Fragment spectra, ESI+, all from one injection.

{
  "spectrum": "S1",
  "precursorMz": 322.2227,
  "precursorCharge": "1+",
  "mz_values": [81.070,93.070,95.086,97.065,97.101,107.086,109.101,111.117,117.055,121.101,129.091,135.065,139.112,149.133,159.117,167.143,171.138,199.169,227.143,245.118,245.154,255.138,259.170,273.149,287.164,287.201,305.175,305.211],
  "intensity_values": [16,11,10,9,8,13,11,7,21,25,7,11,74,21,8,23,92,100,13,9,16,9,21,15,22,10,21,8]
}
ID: Ion C15H32NO6+, likely [M+NH4]+ of C15H28O6; structure open. Eluted at 9.6 min.
Assigned peaks: m/z 81.070 C6H9+; m/z 93.070 C7H9+; m/z 95.086 C7H11+; m/z 97.065 C6H9O+; m/z 97.101 C7H13+; m/z 107.086 C8H11+; m/z 109.101 C8H13+; m/z 111.117 C8H15+; m/z 117.055 C5H9O3+; m/z 121.101 C9H13+; m/z 129.091 C7H13O2+; m/z 135.065 C5H11O4+; m/z 139.112 C9H15O+; m/z 149.133 C11H17+; m/z 159.117 C12H15+; m/z 167.143 C11H19O+; m/z 171.138 C10H19O2+; m/z 199.169 C12H23O2+

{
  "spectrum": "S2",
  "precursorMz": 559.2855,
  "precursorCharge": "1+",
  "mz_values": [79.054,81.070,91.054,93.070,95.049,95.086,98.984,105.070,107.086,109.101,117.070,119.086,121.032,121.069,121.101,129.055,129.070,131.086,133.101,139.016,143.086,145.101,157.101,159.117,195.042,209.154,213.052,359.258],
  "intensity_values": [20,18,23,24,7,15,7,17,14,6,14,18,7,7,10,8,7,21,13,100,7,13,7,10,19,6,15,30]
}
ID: Best ion formula, uncertain: C28H48O7PS+. Eluted at 9.6 min.
Assigned peaks: m/z 79.054 C6H7+; m/z 81.070 C6H9+; m/z 91.054 C7H7+; m/z 93.070 C7H9+; m/z 95.049 C6H7O+; m/z 95.086 C7H11+; m/z 98.984 H4O4P+; m/z 105.070 C8H9+; m/z 107.086 C8H11+; m/z 109.101 C8H13+; m/z 117.070 C9H9+; m/z 119.086 C9H11+; m/z 121.032 C4H9O2S+; m/z 121.069 C5H13OS+; m/z 121.101 C9H13+; m/z 129.055 C6H9O3+; m/z 129.070 C10H9+; m/z 131.086 C10H11+; m/z 133.101 C10H13+; m/z 139.016 C3H8O4P+; m/z 143.086 C11H11+; m/z 145.101 C11H13+; m/z 157.101 C12H13+; m/z 159.117 C12H15+; m/z 195.042 C6H12O5P+; m/z 209.154 C13H21O2+; m/z 213.052 C6H14O6P+; m/z 359.258 C23H35O3+

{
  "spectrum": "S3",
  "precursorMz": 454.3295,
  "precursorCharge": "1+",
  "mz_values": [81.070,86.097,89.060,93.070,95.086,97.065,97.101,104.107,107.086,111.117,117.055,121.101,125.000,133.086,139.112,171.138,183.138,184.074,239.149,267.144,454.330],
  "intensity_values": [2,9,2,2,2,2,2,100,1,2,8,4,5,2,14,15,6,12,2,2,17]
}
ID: Tentatively the lipid LPC O-14:0 (C22H48NO6P, [M+H]+). Eluted at 9.6 min.
Assigned peaks: m/z 86.097 C5H12N+; m/z 104.107 C5H14NO+; m/z 117.055 C5H9O3+; m/z 125.000 C2H6O4P+; m/z 139.112 C9H15O+; m/z 171.138 C10H19O2+; m/z 183.138 C11H19O2+; m/z 184.074 C5H15NO4P+; m/z 454.330 C22H49NO6P+ precursor

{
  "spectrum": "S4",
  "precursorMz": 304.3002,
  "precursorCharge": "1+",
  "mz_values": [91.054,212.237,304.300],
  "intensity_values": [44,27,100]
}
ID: Benzododecinium, CCCCCCCCCCCC[N+](C)(C)Cc1ccccc1 or a close isomer (C21H38N, [M]+). Class: Benzene and substituted derivatives. Eluted at 9.7 min.
Assigned peaks: m/z 91.054 C7H7+; m/z 212.237 C14H30N+ (C7H8 lost); m/z 304.300 C21H38N+ precursor
Possible structures for C21H38N [M]+ (probability): Benzododecinium, CCCCCCCCCCCC[N+](C)(C)Cc1ccccc1: 0.97; something else: 0.03

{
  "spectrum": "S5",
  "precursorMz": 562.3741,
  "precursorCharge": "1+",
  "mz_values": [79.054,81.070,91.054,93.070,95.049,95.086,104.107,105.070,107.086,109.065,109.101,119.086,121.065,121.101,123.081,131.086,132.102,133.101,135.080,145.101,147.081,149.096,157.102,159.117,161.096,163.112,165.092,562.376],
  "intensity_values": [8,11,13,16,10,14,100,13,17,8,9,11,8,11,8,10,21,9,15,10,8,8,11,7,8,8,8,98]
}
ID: Best ion formula, uncertain: C32H52NO7+. Eluted at 9.7 min.
Assigned peaks: m/z 79.054 C6H7+; m/z 81.070 C6H9+; m/z 91.054 C7H7+; m/z 93.070 C7H9+; m/z 95.049 C6H7O+; m/z 95.086 C7H11+; m/z 104.107 C5H14NO+; m/z 105.070 C8H9+; m/z 107.086 C8H11+; m/z 109.065 C7H9O+; m/z 109.101 C8H13+; m/z 119.086 C9H11+; m/z 121.065 C8H9O+; m/z 121.101 C9H13+; m/z 123.081 C8H11O+; m/z 131.086 C10H11+; m/z 132.102 C6H14NO2+; m/z 133.101 C10H13+; m/z 135.080 C9H11O+; m/z 145.101 C11H13+; m/z 147.081 C10H11O+; m/z 149.096 C10H13O+; m/z 157.102 C12H13+; m/z 159.117 C12H15+; m/z 161.096 C11H13O+; m/z 163.112 C11H15O+; m/z 165.092 C10H13O2+; m/z 562.376 C32H52NO7+ precursor

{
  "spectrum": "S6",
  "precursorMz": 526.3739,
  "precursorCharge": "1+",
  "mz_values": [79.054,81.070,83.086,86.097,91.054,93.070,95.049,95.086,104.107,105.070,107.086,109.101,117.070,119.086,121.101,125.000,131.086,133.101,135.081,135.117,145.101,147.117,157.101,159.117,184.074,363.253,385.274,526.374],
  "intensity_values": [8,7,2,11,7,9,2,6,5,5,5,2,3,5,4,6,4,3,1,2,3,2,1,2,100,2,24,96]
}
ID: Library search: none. No formula scored well. Fragments with one fitting formula: 107.086 C8H11+, 95.086 C7H11+, 93.070 C7H9+, 91.054 C7H7+, 86.097 C5H12N+, 81.070 C6H9+, 79.054 C6H7+. Eluted at 9.8 min.

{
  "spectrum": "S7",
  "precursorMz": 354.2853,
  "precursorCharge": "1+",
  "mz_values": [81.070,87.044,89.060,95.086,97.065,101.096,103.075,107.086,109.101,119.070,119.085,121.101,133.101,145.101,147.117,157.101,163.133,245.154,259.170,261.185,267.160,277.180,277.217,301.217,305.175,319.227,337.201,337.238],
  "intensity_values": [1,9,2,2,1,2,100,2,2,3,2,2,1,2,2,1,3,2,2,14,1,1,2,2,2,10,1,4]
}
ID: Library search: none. No formula scored well. Fragments with one fitting formula: 103.075 C5H11O2+, 87.044 C4H7O2+. Eluted at 9.8 min.

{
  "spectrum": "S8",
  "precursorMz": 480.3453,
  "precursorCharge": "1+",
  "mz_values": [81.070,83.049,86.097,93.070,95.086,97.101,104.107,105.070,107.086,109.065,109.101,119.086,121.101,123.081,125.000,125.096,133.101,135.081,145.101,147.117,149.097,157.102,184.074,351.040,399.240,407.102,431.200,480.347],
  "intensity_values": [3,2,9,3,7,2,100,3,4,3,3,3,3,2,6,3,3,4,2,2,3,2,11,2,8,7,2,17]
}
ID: Likely the lipid LPC O-16:1 (C24H50NO6P, [M+H]+). Eluted at 9.8 min.
Assigned peaks: m/z 86.097 C5H12N+; m/z 95.086 C7H11+; m/z 104.107 C5H14NO+; m/z 107.086 C8H11+; m/z 125.000 C2H6O4P+; m/z 184.074 C5H15NO4P+; m/z 480.347 C24H51NO6P+ precursor

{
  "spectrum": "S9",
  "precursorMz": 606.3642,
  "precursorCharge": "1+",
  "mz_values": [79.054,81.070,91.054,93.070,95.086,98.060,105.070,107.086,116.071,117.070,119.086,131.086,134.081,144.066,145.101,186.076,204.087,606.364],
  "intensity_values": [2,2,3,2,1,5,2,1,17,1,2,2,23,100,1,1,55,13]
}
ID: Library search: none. Candidate ion formulas, none certain: C33H52NO9+ (100% of fragment height). Fragments with one fitting formula: 144.066 C6H10NO3+, 134.081 C5H12NO3+, 116.071 C5H10NO2+. Eluted at 9.8 min.

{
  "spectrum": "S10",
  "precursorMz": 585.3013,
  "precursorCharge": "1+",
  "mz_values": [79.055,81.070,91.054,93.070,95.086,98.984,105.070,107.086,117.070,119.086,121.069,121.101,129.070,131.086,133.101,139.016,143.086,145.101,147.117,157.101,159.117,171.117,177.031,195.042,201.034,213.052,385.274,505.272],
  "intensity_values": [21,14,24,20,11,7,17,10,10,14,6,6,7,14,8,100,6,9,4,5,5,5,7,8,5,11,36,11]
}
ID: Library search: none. No formula scored well. Fragments with one fitting formula: 157.101 C12H13+, 145.101 C11H13+, 143.086 C11H11+, 133.101 C10H13+, 131.086 C10H11+, 129.070 C10H9+, 121.101 C9H13+, 119.086 C9H11+, 117.070 C9H9+, 107.086 C8H11+, 105.070 C8H9+, 95.086 C7H11+, 93.070 C7H9+, 91.054 C7H7+, 81.070 C6H9+, 79.055 C6H7+. Eluted at 9.8 min.

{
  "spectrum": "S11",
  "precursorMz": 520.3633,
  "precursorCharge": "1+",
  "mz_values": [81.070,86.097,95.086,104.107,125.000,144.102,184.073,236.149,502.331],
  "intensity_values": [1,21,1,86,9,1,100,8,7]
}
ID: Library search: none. Candidate ion formulas, none certain: C30H50NO6+ (92% of fragment height). Under C30H50NO6+: fragment formulas: 236.149 C10H22NO5+, 104.107 C5H14NO+, 86.097 C5H12N+. Eluted at 9.8 min.

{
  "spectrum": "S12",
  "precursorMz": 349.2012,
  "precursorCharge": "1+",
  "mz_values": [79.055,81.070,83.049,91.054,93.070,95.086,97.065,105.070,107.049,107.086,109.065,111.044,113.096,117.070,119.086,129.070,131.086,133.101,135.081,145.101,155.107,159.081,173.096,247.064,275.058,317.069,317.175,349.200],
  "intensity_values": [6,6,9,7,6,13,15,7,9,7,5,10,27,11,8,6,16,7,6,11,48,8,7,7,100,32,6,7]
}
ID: Ion C20H29O5+, likely [M+H]+ of C20H28O5; structure open. Eluted at 9.9 min.
Assigned peaks: m/z 79.055 C6H7+; m/z 81.070 C6H9+; m/z 83.049 C5H7O+; m/z 91.054 C7H7+; m/z 93.070 C7H9+; m/z 95.086 C7H11+; m/z 97.065 C6H9O+; m/z 105.070 C8H9+; m/z 107.049 C7H7O+; m/z 107.086 C8H11+; m/z 109.065 C7H9O+; m/z 111.044 C6H7O2+; m/z 113.096 C7H13O+; m/z 117.070 C9H9+; m/z 119.086 C9H11+; m/z 129.070 C10H9+; m/z 131.086 C10H11+; m/z 133.101 C10H13+; m/z 135.081 C9H11O+; m/z 145.101 C11H13+; m/z 155.107 C9H15O2+; m/z 159.081 C11H11O+; m/z 173.096 C12H13O+; m/z 317.175 C19H25O4+ (CH4O lost); m/z 349.200 C20H29O5+ precursor

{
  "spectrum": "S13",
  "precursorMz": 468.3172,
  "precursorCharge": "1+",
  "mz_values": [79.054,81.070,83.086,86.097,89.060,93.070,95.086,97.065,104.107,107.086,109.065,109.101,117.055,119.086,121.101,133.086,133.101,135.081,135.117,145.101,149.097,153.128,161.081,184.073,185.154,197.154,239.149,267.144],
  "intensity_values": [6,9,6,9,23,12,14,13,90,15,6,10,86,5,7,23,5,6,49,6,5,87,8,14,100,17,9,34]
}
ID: Best ion formula, uncertain: C22H46NO9+. Eluted at 9.9 min.
Assigned peaks: m/z 79.054 C6H7+; m/z 81.070 C6H9+; m/z 83.086 C6H11+; m/z 89.060 C4H9O2+; m/z 93.070 C7H9+; m/z 95.086 C7H11+; m/z 97.065 C6H9O+; m/z 107.086 C8H11+; m/z 109.065 C7H9O+; m/z 109.101 C8H13+; m/z 117.055 C5H9O3+; m/z 119.086 C9H11+; m/z 121.101 C9H13+; m/z 133.086 C6H13O3+; m/z 133.101 C10H13+; m/z 135.081 C9H11O+; m/z 135.117 C10H15+; m/z 145.101 C11H13+; m/z 149.097 C10H13O+; m/z 153.128 C10H17O+; m/z 161.081 C7H13O4+; m/z 184.073 C9H12O4+•; m/z 185.154 C11H21O2+; m/z 197.154 C12H21O2+; m/z 239.149 C10H23O6+; m/z 267.144 C11H23O7+

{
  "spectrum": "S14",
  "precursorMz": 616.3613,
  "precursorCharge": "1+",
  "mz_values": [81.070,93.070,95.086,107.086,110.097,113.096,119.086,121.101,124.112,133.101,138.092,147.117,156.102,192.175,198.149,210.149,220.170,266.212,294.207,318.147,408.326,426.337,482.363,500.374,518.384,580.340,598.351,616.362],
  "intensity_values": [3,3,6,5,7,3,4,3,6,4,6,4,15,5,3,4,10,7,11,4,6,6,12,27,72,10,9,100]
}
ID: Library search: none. Candidate ion formulas, none certain: C33H55KNO7+ (100% of fragment height). Neutral losses: H2O to 598.351, 2 H2O to 580.340, H3PO4 to 518.384. Fragments with one fitting formula: 156.102 C8H14NO2+, 147.117 C11H15+, 138.092 C8H12NO+, 133.101 C10H13+, 124.112 C8H14N+, 119.086 C9H11+, 110.097 C7H12N+, 107.086 C8H11+, 95.086 C7H11+. Eluted at 9.9 min.

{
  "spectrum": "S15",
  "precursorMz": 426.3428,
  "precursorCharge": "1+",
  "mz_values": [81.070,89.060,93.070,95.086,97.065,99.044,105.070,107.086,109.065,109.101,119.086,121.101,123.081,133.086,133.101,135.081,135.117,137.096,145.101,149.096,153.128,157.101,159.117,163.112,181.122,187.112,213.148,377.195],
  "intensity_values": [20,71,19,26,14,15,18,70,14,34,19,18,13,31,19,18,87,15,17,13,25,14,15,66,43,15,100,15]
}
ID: Ion C21H48NO7+, likely [M+NH4]+ of C21H44O7; structure open. Class: Organooxygen compounds. A better scan would help confirm this. Eluted at 9.9 min.
Assigned peaks: m/z 81.070 C6H9+; m/z 89.060 C4H9O2+; m/z 93.070 C7H9+; m/z 95.086 C7H11+; m/z 97.065 C6H9O+; m/z 99.044 C5H7O2+; m/z 105.070 C8H9+; m/z 107.086 C8H11+; m/z 109.065 C7H9O+; m/z 109.101 C8H13+; m/z 119.086 C9H11+; m/z 121.101 C9H13+; m/z 123.081 C8H11O+; m/z 133.086 C6H13O3+; m/z 133.101 C10H13+; m/z 135.081 C9H11O+; m/z 135.117 C10H15+; m/z 137.096 C9H13O+; m/z 145.101 C11H13+; m/z 149.096 C10H13O+; m/z 153.128 C10H17O+; m/z 157.101 C12H13+; m/z 159.117 C12H15+; m/z 163.112 C11H15O+; m/z 181.122 C11H17O2+; m/z 187.112 C13H15O+; m/z 213.148 C12H21O3+
Possible structures for C21H44O7 [M+NH4]+ (probability): CCCCCCCCCOCCOCCOCCOCCOCCOCCO: 0.18; something else: 0.82

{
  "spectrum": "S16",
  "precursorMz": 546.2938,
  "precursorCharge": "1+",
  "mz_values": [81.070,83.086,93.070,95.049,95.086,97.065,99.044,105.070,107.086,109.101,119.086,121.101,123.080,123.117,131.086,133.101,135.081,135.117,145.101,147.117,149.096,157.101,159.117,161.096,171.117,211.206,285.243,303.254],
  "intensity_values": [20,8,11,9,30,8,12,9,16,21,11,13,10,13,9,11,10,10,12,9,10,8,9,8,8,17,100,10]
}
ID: Tentatively the lipid SQMG 14:0 (C23H44O11S, [M+NH4]+). Eluted at 9.9 min.
Assigned peaks: m/z 81.070 C6H9+; m/z 83.086 C6H11+; m/z 93.070 C7H9+; m/z 95.049 C6H7O+; m/z 95.086 C7H11+; m/z 97.065 C6H9O+; m/z 99.044 C5H7O2+; m/z 105.070 C8H9+; m/z 107.086 C8H11+; m/z 109.101 C8H13+; m/z 119.086 C9H11+; m/z 121.101 C9H13+; m/z 123.080 C8H11O+; m/z 123.117 C9H15+; m/z 131.086 C10H11+; m/z 133.101 C10H13+; m/z 135.081 C9H11O+; m/z 135.117 C10H15+; m/z 145.101 C11H13+; m/z 147.117 C11H15+; m/z 149.096 C10H13O+; m/z 157.101 C12H13+; m/z 159.117 C12H15+; m/z 161.096 C11H13O+; m/z 171.117 C13H15+; m/z 211.206 C14H27O+; m/z 285.243 C17H33O3+; m/z 303.254 C17H35O4+

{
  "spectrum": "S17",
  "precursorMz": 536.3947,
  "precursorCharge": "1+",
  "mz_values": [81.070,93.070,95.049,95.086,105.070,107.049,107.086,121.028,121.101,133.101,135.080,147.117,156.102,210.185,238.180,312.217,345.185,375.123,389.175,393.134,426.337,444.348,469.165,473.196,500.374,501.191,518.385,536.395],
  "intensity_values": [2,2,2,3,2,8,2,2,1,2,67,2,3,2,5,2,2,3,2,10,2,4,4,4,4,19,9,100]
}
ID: Best ion formula, uncertain: C31H54NO6+. A better scan would help confirm this. Eluted at 9.9 min.
Assigned peaks: m/z 95.086 C7H11+; m/z 107.049 C7H7O+; m/z 135.080 C9H11O+; m/z 156.102 C8H14NO2+; m/z 238.180 C14H24NO2+; m/z 444.348 C28H46NO3+ (C3H8O3 lost); m/z 500.374 C31H50NO4+ (2 H2O lost); m/z 518.385 C31H52NO5+ (H2O lost); m/z 536.395 C31H54NO6+ precursor

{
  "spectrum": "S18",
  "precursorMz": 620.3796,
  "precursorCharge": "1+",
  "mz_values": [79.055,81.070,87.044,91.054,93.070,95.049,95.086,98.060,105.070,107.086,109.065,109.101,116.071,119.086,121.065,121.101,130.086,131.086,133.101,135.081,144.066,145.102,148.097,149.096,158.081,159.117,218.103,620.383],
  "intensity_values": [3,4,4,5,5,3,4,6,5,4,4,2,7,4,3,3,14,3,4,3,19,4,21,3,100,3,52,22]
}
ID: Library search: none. Candidate ion formulas, none certain: C34H54NO9+ (100% of fragment height). Under C34H54NO9+: assigned ions: 218.103 C9H16NO5+, 158.081 C7H12NO3+, 119.086 C9H11+, 105.070 C8H9+, 95.086 C7H11+, 93.070 C7H9+, 91.054 C7H7+, 87.044 C4H7O2+, 81.070 C6H9+. Eluted at 10.0 min.

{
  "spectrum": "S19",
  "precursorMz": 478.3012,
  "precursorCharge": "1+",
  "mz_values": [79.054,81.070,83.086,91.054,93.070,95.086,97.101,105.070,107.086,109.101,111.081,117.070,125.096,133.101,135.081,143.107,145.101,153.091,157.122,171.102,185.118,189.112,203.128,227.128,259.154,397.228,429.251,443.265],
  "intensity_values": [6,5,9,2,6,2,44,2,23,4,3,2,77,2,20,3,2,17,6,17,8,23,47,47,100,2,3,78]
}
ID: Best ion formula, uncertain: C23H44NO9+. Eluted at 10.0 min.
Assigned peaks: m/z 79.054 C6H7+; m/z 81.070 C6H9+; m/z 83.086 C6H11+; m/z 93.070 C7H9+; m/z 97.101 C7H13+; m/z 107.086 C8H11+; m/z 109.101 C8H13+; m/z 125.096 C8H13O+; m/z 135.081 C9H11O+; m/z 153.091 C9H13O2+; m/z 157.122 C9H17O2+; m/z 171.102 C9H15O3+; m/z 185.118 C10H17O3+; m/z 189.112 C9H17O4+; m/z 203.128 C10H19O4+; m/z 227.128 C12H19O4+; m/z 259.154 C13H23O5+; m/z 443.265 C23H39O8+ (H2O + NH3 lost)

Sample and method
Source given for the study: Ocean Environmental Samples
Instrument: Q Exactive
Method: Q Exactive
Data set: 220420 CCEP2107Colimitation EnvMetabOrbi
